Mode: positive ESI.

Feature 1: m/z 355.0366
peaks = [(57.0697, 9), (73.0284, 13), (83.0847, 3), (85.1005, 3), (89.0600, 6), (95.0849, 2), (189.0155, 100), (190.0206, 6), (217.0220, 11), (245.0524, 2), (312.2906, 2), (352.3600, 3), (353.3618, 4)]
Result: By mass alone: 89.0600 C4H9O2+, 73.0284 C3H5O2+, 57.0697 C4H9+. Elutes at 814 s.

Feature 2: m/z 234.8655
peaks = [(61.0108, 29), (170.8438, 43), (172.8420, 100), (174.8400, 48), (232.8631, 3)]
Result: Reads as inorganic or metal-containing ion. Estimated probability 0.80. Elutes at 818 s.

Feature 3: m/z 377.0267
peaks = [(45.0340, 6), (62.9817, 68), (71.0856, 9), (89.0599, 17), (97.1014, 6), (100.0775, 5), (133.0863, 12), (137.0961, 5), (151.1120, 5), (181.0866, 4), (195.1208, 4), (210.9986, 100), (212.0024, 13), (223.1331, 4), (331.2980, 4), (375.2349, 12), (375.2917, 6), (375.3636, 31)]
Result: By mass alone: 151.1120 C10H15O+, 133.0863 C6H13O3+, 97.1014 C7H13+, 89.0599 C4H9O2+, 71.0856 C5H11+, 45.0340 C2H5O+. Often a marker: 89.0599 (polyethylene glycol unit); isomers are possible. Elutes at 819 s.

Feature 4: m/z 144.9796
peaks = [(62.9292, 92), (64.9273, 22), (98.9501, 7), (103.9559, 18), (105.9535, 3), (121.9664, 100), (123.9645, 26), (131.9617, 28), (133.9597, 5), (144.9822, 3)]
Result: Reads as inorganic or metal-containing ion. Estimated probability 0.80. Elutes at 826 s.

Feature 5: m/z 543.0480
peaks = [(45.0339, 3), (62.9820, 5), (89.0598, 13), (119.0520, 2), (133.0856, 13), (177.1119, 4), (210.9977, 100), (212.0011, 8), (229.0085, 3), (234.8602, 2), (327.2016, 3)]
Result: By mass alone: 89.0598 C4H9O2+. Tentative formulas, best first: C25H20O10PS+, score 0.74. If right, neutral C25H19O10PS, [M+H]+. Elutes at 830 s.

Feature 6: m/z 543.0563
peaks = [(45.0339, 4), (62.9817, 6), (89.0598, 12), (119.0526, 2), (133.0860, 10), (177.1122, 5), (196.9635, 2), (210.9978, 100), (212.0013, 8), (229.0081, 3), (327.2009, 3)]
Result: By mass alone: 89.0598 C4H9O2+. Tentative formulas, best first: C23H21ClN2NaO8S+, score 0.12. Elutes at 834 s.

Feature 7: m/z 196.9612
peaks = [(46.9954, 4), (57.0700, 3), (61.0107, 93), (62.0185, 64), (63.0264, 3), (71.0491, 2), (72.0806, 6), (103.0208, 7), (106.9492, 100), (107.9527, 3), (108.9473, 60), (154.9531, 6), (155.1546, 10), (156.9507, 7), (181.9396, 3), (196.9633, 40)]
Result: Tentative composition C5H10BrOS+. Estimated probability 0.61. Elutes at 835 s.
Peaks:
196.9633 = C5H10BrOS+ (precursor)
154.9531 = C3H8BrS+ loss of C2H2O
106.9492 = C2H4Br+ loss of C3H6OS
103.0208 = C4H7OS+ loss of CH3Br
61.0107 = C2H5S+
46.9954 = CH3S+
Ranked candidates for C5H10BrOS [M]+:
C[S+](C)CC(=O)CBr (in silico), p=0.05
CC(Br)C(=O)[S+](C)C (in silico), p=0.04
CC(=O)C(Br)[S+](C)C (in silico), p=0.03
not listed, p=0.88

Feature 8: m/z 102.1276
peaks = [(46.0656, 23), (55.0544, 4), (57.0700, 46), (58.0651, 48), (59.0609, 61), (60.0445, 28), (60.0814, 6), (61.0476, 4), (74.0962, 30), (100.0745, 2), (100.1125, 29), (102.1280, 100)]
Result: Ion C6H16N+, likely [M+H]+ of C6H15N; structure open. Likely class: Organonitrogen compounds. Estimated probability 0.90. Elutes at 838 s.
Peaks:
102.1280 = C6H16N+ (precursor)
74.0962 = C4H12N+ loss of C2H4
60.0814 = C3H10N+ loss of C3H6
58.0651 = C3H8N+ loss of C3H8
57.0700 = C4H9+ loss of C2H7N
55.0544 = C4H7+ loss of C2H9N
46.0656 = C2H8N+ loss of C4H8
Ranked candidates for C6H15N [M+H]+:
N,N-dimethylbutylamine, CCCCN(C)C, p=0.39
Triethylamine, CCN(CC)CC, p=0.24
not listed, p=0.37

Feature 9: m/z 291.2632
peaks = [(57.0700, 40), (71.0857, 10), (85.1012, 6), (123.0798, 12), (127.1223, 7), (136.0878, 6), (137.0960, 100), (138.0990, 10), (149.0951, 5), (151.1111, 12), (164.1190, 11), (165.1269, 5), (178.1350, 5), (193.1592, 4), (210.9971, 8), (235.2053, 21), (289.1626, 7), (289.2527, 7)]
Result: Tentative composition C20H35O+. Estimated probability 0.79. Elutes at 841 s.
Peaks:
235.2053 = C16H27O+ loss of C4H8
193.1592 = C13H21O+ loss of C7H14
165.1269 = C11H17O+
164.1190 = C11H16O+•
151.1111 = C10H15O+
149.0951 = C10H13O+
137.0960 = C9H13O+
123.0798 = C8H11O+
85.1012 = C6H13+
71.0857 = C5H11+
57.0700 = C4H9+

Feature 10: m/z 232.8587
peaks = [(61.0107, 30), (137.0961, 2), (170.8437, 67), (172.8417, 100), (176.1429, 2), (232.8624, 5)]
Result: Reads as inorganic or metal-containing ion. Estimated probability 0.80. Elutes at 845 s.

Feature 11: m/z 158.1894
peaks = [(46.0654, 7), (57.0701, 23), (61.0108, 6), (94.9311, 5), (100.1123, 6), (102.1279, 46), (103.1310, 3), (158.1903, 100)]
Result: Ion C10H24N+, likely [M+H]+ of C10H23N; structure open. Likely class: Organonitrogen compounds. Estimated probability 0.89. Elutes at 848 s.
Peaks:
158.1903 = C10H24N+ (precursor)
102.1279 = C6H16N+ loss of C4H8
100.1123 = C6H14N+ loss of C4H10
57.0701 = C4H9+
46.0654 = C2H8N+
Ranked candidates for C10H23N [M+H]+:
N-butyl-N-ethylbutan-1-amine, CCCCN(CC)CCCC, p=0.08
N,N-dipropylbutan-1-amine, CCCCN(CCC)CCC, p=0.06
not listed, p=0.86

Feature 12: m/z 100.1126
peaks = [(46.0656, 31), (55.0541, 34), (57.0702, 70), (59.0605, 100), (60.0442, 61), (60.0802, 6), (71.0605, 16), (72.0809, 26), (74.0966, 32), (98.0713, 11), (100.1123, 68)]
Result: Ion C6H14N+, likely [M+H]+ of C6H13N; structure open. Estimated probability 0.84. Elutes at 854 s.
Peaks:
100.1123 = C6H14N+ (precursor)
74.0966 = C4H12N+ loss of C2H2
72.0809 = C4H10N+ loss of C2H4
60.0802 = C3H10N+ loss of C3H4
57.0702 = C4H9+ loss of C2H5N
55.0541 = C4H7+ loss of C2H7N
46.0656 = C2H8N+ loss of C4H6

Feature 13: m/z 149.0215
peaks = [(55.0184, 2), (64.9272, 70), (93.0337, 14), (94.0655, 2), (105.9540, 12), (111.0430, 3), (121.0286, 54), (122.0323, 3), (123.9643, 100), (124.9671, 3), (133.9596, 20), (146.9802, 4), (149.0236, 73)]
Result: Ion formula C8H5O3+; adduct and structure open. Much of the strong signal is not assigned to this ion. Elutes at 859 s.

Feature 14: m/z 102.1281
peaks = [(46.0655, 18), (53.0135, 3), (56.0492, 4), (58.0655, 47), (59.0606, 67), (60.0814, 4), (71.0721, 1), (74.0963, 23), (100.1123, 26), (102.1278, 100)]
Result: Ion C6H16N+, likely [M+H]+ of C6H15N; structure open. Elutes at 873 s.

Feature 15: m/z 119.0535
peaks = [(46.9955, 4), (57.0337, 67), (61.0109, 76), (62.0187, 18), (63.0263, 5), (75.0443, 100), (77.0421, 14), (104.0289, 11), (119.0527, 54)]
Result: Ion C5H11OS+, likely [M+H]+ of C5H10OS; structure open. Estimated probability 0.86. Elutes at 875 s.
Peaks:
119.0527 = C5H11OS+ (precursor)
77.0421 = C3H9S+ loss of C2H2O
63.0263 = C2H7S+ loss of C3H4O
61.0109 = C2H5S+ loss of C3H6O
57.0337 = C3H5O+ loss of C2H6S
46.9955 = CH3S+ loss of C4H8O

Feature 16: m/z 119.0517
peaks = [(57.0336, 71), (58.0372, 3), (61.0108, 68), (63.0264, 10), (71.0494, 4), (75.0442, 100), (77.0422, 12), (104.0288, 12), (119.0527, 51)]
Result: Ion formula C5H11OS+; adduct and structure open. Likely class: Organooxygen compounds. Estimated probability 0.98. Elutes at 876 s.
Peaks:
119.0527 = C5H11OS+ (precursor)
77.0422 = C3H9S+ loss of C2H2O
63.0264 = C2H7S+ loss of C3H4O
61.0108 = C2H5S+ loss of C3H6O
57.0336 = C3H5O+ loss of C2H6S

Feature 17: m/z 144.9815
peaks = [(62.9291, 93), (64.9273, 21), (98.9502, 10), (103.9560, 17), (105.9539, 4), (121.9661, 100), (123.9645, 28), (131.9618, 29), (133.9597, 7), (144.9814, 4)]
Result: Reads as inorganic or metal-containing ion. Estimated probability 0.80. Elutes at 877 s.

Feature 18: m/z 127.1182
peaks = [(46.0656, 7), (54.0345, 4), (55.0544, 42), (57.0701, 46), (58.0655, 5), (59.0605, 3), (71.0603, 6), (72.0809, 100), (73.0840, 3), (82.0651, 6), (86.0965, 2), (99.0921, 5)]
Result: Not annotated. Elutes at 881 s.

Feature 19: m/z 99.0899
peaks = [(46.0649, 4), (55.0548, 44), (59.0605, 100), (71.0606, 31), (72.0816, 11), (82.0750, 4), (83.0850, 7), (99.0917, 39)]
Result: Ion C5H11N2+, likely [M+H]+ of C5H10N2; structure open. Likely class: Organonitrogen compounds. Estimated probability 0.87. Elutes at 882 s.
Peaks:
99.0917 = C5H11N2+ (precursor)
72.0816 = C4H10N+ loss of HCN
71.0606 = C3H7N2+ loss of C2H4
59.0605 = C2H7N2+ loss of C3H4
55.0548 = C4H7+ loss of CH4N2
46.0649 = C2H8N+ loss of C3H3N

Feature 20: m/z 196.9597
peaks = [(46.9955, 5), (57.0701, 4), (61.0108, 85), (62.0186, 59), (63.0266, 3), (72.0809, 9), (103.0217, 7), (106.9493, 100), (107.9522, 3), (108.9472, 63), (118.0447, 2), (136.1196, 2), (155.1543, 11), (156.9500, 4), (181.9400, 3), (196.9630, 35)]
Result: Not annotated. Elutes at 885 s.

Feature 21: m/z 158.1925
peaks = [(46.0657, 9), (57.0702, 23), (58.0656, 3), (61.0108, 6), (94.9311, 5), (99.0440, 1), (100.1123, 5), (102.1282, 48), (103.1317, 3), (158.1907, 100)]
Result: By mass alone: 102.1282 C6H16N+, 100.1123 C6H14N+, 58.0656 C3H8N+, 57.0702 C4H9+, 46.0657 C2H8N+. Elutes at 887 s.

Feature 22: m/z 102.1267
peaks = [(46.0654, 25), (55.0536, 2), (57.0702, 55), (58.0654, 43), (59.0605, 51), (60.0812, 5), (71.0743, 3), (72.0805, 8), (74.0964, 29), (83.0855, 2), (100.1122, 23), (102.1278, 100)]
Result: Ion C6H16N+, likely [M+H]+ of C6H15N; structure open. Likely class: Organonitrogen compounds. Estimated probability 0.87. Elutes at 893 s.
Peaks:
102.1278 = C6H16N+ (precursor)
74.0964 = C4H12N+ loss of C2H4
72.0805 = C4H10N+ loss of C2H6
60.0812 = C3H10N+ loss of C3H6
58.0654 = C3H8N+ loss of C3H8
57.0702 = C4H9+ loss of C2H7N
55.0536 = C4H7+ loss of C2H9N
46.0654 = C2H8N+ loss of C4H8
Ranked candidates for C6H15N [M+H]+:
Triethylamine, CCN(CC)CC, p=0.13
hexylamine, CCCCCCN, p=0.12
N,N-dimethylbutylamine, CCCCN(C)C, p=0.12
methanidyl(pentan-2-yl)azanium, [CH2-][NH2+]C(C)CCC, p=0.08
not listed, p=0.55

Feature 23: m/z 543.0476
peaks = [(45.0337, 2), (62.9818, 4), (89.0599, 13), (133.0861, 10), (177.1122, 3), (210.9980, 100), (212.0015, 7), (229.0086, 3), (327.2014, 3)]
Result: By mass alone: 133.0861 C6H13O3+, 89.0599 C4H9O2+. Elutes at 896 s.

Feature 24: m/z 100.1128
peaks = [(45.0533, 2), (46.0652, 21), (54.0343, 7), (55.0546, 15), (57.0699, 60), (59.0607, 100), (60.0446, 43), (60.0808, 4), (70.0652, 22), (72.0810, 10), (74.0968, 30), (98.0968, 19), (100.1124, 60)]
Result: Ion C6H14N+, likely [M+H]+ of C6H13N; structure open. Elutes at 901 s.

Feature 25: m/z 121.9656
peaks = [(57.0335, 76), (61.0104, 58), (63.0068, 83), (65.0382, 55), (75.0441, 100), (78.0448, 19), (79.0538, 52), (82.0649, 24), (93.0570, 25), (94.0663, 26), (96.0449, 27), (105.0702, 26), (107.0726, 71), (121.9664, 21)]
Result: No confident match or formula. Elutes at 902 s.

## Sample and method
Organism or sample type: Taonia atomaria
Mass spectrometer: LCMS-qTOF
Preparation in this study: Algal surface extracted for 5 seconds with methanol; analysed by LC-qTOF mass spectrometry.
Study design: Surface metabolites of the brown alga Taonia atomaria were extracted by a brief methanol rinse and profiled by LC-MS as part of the COHESION project.
This injection: material: algal surface extract; extract: methanol, 5 s surface rinse
Dataset: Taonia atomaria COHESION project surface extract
